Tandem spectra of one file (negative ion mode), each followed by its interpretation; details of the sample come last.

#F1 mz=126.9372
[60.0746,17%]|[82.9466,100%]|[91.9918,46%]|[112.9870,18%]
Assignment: Reads as inorganic or metal-containing ion. This scan alone may not settle the call. Estimated probability 0.78. Observed at 13.7 min. CE 53.

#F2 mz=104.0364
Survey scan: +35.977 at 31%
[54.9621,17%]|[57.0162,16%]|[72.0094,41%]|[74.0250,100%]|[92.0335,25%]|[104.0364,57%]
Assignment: Mass differences fit CH2O to 74.0250, CH4O to 72.0094. Small ions: 74.0250 C2H4NO2-, 72.0094 C2H2NO2-. No formula scored well. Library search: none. Observed at 13.8 min. CE 53.

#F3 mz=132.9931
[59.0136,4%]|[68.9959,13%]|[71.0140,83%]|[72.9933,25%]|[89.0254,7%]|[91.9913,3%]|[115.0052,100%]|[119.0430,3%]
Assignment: Small ions: 71.0140 C3H3O2-. No formula scored well. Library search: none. The spectrum may be mixed. Observed at 13.7 min. CE 53.

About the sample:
Mass spectrometer: Thermo Q Exactive Orbitrap
Preparation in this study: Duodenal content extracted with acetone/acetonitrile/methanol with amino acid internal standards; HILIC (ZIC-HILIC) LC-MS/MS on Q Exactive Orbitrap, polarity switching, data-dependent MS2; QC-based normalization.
Run type: pooled QC
Sample metadata: chromatography: HILIC; Merck SeQuant ZIC-HILIC (150 x 2.1 mm, 5 µm); sample source: Quality Control; treatment group: Quality Control; material: Duodenum
Study: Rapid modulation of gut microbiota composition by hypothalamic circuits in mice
